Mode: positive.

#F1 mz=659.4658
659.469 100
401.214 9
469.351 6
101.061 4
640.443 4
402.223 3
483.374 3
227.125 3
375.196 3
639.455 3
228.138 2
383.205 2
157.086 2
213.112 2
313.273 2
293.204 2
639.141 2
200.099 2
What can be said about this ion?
Ion formula probably C34H68NaO10+. Another ion of the same compound would help confirm this. Retention 8.0 min.

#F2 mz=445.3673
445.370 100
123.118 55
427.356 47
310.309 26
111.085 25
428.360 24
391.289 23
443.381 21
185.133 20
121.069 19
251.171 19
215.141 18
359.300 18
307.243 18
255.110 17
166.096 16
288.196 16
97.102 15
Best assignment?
Ion formula probably C29H49O3+. Some main peaks are unassigned, so the spectrum may be mixed. Retention 7.7 min.

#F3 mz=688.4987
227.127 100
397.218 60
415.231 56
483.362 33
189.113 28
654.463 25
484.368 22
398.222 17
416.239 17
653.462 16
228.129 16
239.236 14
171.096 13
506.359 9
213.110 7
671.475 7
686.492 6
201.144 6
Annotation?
Ion formula probably C37H70NO10+. Retention 8.1 min.
Peaks:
- 189.113 C9H17O4+
- 227.127 C12H19O4+
- 239.236 C16H31O+
- 415.231 C21H35O8+
- 416.239 C21H36O8+•
- 653.462 C37H65O9+
- 671.475 C37H67O10+

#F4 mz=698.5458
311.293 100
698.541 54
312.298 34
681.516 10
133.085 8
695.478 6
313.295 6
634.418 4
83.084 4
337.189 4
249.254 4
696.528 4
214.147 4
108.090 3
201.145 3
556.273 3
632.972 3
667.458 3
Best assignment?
C36H76NO11+; most likely C36H72O11 as [M+NH4]+. No structure assigned. This scan alone may not settle the call. Estimated probability 0.70. Retention 8.0 min.
Candidates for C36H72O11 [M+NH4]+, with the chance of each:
- CCCCCCCCCCCCCCCCCC(=O)OCCOCCOCCOCCOCCOCCOCCOCCOCCO 33%
- not listed 67%
Peaks:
- 83.084 C6H11+
- 133.085 C6H13O3+
- 311.293 C20H39O2+
- 681.516 C36H73O11+
- 698.541 C36H76NO11+ precursor

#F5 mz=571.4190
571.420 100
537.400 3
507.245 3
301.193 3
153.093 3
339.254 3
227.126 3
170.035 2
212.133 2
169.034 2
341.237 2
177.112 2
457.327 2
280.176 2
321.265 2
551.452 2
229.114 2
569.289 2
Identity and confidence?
Composition C30H60NaO8+; not identified further. Another ion of the same compound would help confirm this. Retention 8.0 min.

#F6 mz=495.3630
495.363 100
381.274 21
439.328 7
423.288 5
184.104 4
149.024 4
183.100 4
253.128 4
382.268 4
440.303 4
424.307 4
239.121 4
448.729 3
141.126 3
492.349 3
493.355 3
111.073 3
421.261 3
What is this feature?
Composition C27H52NaO6+; not identified further. Another ion of the same compound would help confirm this. Retention 7.7 min.

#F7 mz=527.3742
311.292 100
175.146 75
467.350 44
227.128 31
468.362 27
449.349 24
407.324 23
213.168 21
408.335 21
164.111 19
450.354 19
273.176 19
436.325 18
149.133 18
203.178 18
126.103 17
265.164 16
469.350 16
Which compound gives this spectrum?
Ion formula probably C33H51O5+. This scan alone may not settle the call. Some main peaks are unassigned, so the spectrum may be mixed. Retention 7.8 min.

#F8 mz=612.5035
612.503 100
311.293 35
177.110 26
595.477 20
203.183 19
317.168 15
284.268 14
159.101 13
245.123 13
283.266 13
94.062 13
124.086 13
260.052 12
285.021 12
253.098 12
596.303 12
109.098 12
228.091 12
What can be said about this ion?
Ion formula probably C32H70NO9+. This scan alone may not settle the call. Some main peaks are unassigned, so the spectrum may be mixed. Retention 7.8 min.

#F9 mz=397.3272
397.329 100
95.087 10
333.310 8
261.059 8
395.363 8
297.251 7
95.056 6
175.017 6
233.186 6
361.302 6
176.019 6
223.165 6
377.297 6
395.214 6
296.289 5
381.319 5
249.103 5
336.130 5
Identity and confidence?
Ion formula probably C22H46NaO4+. Another ion of the same compound would help confirm this. Retention 7.9 min.

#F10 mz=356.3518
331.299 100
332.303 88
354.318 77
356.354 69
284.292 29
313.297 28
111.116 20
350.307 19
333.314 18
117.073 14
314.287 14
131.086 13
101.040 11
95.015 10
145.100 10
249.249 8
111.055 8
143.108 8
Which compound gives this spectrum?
Ion formula probably C22H46NO2+. Some main peaks are unassigned, so the spectrum may be mixed. Retention 8.0 min.

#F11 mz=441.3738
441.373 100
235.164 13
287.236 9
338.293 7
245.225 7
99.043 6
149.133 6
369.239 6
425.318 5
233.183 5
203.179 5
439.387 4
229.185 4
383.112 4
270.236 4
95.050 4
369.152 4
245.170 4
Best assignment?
Ion formula probably C30H49O2+. Retention 8.0 min.

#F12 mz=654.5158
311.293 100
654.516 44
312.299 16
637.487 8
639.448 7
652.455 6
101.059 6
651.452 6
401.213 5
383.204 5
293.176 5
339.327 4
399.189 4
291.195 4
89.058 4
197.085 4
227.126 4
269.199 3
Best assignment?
[M+NH4]+ of C34H68O10; a weak lead is CCCCCCCCCCCCCCCCCC(=O)OCCOCCOCCOCCOCCOCCOCCOCCO or something close to it. Estimated probability 0.68. Retention 8.0 min.
Candidates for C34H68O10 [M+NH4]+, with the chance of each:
- CCCCCCCCCCCCCCCCCC(=O)OCCOCCOCCOCCOCCOCCOCCOCCO 68%
- not listed 32%
Peaks:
- 101.059 C5H9O2+
- 291.195 C18H27O3+
- 293.176 C17H25O4+
- 311.293 C20H39O2+
- 339.327 C22H43O2+
- 637.487 C34H69O10+
- 654.516 C34H72NO10+ precursor

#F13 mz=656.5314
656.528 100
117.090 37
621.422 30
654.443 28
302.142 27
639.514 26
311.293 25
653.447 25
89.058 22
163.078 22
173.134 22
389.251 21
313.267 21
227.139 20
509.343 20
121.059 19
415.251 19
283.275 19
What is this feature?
Ion formula probably C34H74NO10+. This scan alone may not settle the call. Some main peaks are unassigned, so the spectrum may be mixed. Retention 7.8 min.

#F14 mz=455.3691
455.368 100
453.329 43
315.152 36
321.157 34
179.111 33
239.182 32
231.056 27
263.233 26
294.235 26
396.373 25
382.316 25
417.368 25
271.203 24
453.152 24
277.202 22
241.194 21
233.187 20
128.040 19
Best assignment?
Ion formula probably C27H51O5+. Another ion of the same compound would help confirm this. Retention 7.7 min.

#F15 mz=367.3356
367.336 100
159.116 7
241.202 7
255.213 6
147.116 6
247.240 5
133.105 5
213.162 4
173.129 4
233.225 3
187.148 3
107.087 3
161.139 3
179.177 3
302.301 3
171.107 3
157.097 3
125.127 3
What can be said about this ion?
Ion formula probably C27H43+. Retention 7.8 min.

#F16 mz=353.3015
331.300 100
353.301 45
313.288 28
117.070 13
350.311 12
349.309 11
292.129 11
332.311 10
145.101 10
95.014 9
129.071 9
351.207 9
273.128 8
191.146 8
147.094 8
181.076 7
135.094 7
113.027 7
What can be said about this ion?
Low-mass fragments fit 145.101 C11H13+, 117.070 C9H9+, 95.014 C5H3O2+. Retention 7.9 min.

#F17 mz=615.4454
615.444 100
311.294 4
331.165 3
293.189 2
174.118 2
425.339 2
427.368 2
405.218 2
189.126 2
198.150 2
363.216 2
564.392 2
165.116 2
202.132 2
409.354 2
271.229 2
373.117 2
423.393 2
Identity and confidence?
Composition C32H64NaO9+; not identified further. Another ion of the same compound would help confirm this. Retention 8.0 min.

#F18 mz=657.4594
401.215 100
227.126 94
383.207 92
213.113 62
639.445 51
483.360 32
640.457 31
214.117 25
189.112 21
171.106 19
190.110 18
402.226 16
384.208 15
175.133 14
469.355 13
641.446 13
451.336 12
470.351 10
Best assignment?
Ion formula probably C36H65O10+. Retention 8.0 min.
Peaks:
- 175.133 C9H19O3+
- 189.112 C9H17O4+
- 213.113 C11H17O4+
- 227.126 C12H19O4+
- 383.207 C20H31O7+
- 401.215 C20H33O8+
- 402.226 C20H34O8+•
- 469.355 C27H49O6+
- 639.445 C36H63O9+
- 640.457 C36H64O9+•

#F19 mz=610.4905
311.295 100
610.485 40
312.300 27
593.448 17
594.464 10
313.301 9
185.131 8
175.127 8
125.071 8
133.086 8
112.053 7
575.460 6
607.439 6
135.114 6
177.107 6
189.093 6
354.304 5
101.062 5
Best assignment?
[M+NH4]+ of C32H64O9; a weak lead is CCCCCCCCCCCCCCCCCC(=O)OCCOCCOCCOCCOCCOCCOCCO or something close to it. This scan alone may not settle the call. Estimated probability 0.53. Retention 8.0 min.
Candidates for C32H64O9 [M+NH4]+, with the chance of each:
- CCCCCCCCCCCCCCCCCC(=O)OCCOCCOCCOCCOCCOCCOCCO 53%
- not listed 47%
Peaks:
- 185.131 C14H17+
- 311.295 C20H39O2+
- 610.485 C32H68NO9+ precursor

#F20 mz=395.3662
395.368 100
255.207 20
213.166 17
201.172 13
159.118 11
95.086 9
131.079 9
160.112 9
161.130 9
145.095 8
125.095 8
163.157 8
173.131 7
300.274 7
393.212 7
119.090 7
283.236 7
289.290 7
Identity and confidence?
Ion formula probably C29H47+. Another ion of the same compound would help confirm this. Retention 7.8 min.

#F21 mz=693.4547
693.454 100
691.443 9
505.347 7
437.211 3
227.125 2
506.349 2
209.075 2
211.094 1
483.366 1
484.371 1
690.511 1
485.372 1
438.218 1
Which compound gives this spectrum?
Composition C37H66NaO10+; not identified further. Estimated probability 0.99. Retention 8.1 min.
Peaks:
- 211.094 C9H16NaO4+
- 227.125 C10H20NaO4+
- 437.211 C21H34NaO8+
- 505.347 C28H50NaO6+
- 693.454 C37H66NaO10+ precursor

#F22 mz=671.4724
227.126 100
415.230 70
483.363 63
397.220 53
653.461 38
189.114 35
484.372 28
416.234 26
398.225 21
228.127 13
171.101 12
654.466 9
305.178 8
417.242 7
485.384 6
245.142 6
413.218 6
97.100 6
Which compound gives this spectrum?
Composition C37H67O10+; not identified further. This scan alone may not settle the call. Retention 8.1 min.

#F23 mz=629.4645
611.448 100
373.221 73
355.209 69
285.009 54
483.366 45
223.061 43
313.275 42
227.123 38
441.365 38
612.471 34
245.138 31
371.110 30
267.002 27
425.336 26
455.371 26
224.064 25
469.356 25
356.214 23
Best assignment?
Ion formula probably C35H65O9+. This scan alone may not settle the call. Retention 8.0 min.

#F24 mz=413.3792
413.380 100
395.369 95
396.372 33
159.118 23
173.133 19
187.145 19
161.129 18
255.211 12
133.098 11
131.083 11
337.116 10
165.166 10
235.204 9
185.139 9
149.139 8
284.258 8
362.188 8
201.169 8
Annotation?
Ion formula probably C29H49O+. Estimated probability 0.90. Retention 7.8 min.
Candidates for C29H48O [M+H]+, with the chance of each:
- 4,4-dimethyl-8,14-cholestadien-3beta-ol, CC(C)CCCC(C)C1CC=C2C3=C(CCC21C)C1(C)CCC(O)C(C)(C)C1CC3 19%
- CC(C)CCCC(C)C1CCC2C3=CC=C4CCC(O)CCC4(C)C(CCC21C)C3 5%
- not listed 76%
Peaks:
- 159.118 C12H15+
- 173.133 C13H17+
- 235.204 C16H27O+
- 255.211 C19H27+
- 395.369 C29H47+
- 413.380 C29H49O+ precursor

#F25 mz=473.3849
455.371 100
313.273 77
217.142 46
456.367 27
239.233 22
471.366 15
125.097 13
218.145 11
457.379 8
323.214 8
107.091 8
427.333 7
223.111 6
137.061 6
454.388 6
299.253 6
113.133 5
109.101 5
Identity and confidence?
Ion formula probably C27H53O6+. Retention 7.7 min.
Peaks:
- 109.101 C8H13+
- 113.133 C8H17+
- 125.097 C8H13O+
- 217.142 C11H21O4+
- 313.273 C19H37O3+
- 455.371 C27H51O5+

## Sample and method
Organism or sample type: Homo sapiens
MS platform: maXis
Preparation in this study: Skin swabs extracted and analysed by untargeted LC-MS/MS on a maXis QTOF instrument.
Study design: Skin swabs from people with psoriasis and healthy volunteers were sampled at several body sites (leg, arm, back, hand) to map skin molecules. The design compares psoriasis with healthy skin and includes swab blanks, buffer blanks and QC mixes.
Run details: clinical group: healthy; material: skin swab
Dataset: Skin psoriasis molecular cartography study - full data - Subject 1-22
